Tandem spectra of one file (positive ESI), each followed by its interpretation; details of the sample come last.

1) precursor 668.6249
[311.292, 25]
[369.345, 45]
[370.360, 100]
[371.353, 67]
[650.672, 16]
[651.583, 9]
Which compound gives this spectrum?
Tentative composition C45H80NO2+. What was isolated is the M+2 isotope of that ion. RT = 1713 s

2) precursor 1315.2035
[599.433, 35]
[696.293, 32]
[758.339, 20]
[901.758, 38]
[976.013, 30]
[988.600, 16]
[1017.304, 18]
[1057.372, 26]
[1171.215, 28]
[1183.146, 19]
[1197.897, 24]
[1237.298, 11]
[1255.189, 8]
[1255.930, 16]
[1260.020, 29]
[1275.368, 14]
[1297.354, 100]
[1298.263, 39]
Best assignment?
Composition C90H156NO4+; not identified further. Another ion of the same compound would help confirm this. RT = 1714 s

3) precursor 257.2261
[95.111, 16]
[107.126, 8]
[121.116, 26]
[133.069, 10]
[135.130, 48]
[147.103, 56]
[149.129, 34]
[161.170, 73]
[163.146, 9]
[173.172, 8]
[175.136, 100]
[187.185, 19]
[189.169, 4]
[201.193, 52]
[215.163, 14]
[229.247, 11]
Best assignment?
Composition C19H29+; not identified further. A better scan would help confirm this. Some main peaks are unassigned, so the spectrum may be mixed. RT = 1715 s

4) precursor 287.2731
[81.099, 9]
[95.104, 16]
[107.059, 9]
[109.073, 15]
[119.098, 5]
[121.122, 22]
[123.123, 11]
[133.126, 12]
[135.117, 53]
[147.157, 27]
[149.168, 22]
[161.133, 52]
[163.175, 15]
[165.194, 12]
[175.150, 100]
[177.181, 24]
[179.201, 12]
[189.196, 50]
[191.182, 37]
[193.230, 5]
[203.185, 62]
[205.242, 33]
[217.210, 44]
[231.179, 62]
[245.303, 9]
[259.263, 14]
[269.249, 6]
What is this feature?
Composition C21H35+; not identified further. A better scan would help confirm this. Some main peaks are unassigned, so the spectrum may be mixed. RT = 1717 s

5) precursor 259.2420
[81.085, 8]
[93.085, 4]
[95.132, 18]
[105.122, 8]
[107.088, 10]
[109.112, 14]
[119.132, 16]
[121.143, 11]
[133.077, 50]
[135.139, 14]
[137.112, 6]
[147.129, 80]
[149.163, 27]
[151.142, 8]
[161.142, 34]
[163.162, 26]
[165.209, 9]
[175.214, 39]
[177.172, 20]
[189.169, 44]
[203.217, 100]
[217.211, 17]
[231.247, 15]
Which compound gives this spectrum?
Composition C19H31+; not identified further. A better scan would help confirm this. Some main peaks are unassigned, so the spectrum may be mixed. RT = 1717 s

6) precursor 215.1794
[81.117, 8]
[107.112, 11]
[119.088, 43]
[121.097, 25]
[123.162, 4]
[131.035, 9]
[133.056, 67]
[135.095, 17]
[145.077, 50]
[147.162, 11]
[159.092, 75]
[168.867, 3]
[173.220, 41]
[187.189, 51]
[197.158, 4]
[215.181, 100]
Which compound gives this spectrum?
Unknown. RT = 1717 s

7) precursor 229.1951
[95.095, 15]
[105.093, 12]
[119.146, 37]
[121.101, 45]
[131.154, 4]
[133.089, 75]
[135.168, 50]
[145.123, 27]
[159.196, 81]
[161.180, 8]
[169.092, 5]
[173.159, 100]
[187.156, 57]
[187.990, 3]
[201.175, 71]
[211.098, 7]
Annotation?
Low-mass fragments fit 121.101 C9H13+. RT = 1718 s

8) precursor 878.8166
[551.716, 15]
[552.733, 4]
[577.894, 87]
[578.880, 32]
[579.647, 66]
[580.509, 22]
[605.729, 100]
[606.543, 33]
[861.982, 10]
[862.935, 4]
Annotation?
Tentative composition C55H108NO6+. RT = 1722 s

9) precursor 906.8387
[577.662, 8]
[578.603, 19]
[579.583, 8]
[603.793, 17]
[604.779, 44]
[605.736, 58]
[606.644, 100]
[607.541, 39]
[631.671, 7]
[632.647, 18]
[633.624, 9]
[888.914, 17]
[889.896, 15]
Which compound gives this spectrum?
Tentative composition C57H110NO6+. What was isolated is the M+2 isotope of that ion. RT = 1723 s

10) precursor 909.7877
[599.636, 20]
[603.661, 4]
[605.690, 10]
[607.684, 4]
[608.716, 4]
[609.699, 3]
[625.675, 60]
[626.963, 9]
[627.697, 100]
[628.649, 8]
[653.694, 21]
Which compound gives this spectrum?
Composition C57H106NaO6+; not identified further. A better scan would help confirm this. RT = 1723 s

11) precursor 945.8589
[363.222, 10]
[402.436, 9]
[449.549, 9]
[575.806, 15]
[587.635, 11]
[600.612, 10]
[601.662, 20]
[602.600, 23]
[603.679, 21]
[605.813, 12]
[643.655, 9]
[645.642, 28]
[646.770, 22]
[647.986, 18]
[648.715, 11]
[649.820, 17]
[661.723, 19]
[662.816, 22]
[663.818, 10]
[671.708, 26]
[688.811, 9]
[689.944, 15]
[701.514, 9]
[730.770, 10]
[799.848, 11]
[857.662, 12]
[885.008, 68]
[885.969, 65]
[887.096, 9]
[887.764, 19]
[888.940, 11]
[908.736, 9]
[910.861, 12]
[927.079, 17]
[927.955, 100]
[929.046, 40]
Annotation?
Tentative composition C59H113N2O6+. Another ion of the same compound would help confirm this. RT = 1726 s

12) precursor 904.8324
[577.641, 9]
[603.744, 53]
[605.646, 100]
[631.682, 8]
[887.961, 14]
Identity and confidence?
Tentative composition C57H110NO6+. A better scan would help confirm this. RT = 1727 s

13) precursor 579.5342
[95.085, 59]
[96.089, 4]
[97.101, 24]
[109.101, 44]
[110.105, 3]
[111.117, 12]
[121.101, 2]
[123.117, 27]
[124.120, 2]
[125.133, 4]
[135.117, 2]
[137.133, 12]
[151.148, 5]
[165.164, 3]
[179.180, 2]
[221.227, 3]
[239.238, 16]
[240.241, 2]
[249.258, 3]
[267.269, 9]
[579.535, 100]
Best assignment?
Tentative composition C37H71O4+. RT = 1727 s

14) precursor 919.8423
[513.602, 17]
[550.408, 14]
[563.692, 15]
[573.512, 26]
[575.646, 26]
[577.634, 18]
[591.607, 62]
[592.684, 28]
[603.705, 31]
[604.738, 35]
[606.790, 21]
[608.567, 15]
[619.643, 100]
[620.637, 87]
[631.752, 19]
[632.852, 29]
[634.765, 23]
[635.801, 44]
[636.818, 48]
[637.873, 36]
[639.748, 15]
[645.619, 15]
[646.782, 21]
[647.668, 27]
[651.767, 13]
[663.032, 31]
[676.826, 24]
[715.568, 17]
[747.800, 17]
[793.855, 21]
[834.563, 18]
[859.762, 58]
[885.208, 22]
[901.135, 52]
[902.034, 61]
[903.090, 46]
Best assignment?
Tentative composition C57H111N2O6+. Another ion of the same compound would help confirm this. RT = 1728 s

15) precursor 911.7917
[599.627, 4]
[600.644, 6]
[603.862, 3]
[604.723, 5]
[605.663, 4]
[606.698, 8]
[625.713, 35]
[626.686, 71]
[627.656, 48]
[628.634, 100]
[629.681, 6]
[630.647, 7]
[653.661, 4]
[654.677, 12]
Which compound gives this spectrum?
Tentative composition C57H106NaO6+. What was isolated is the M+2 isotope of that ion. RT = 1730 s

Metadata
Sample origin: Homo sapiens
Acquired on: LTQ Velos ETD
Method: LC-MS/MS lipidomics positive mode
Material: blood plasma
Clinical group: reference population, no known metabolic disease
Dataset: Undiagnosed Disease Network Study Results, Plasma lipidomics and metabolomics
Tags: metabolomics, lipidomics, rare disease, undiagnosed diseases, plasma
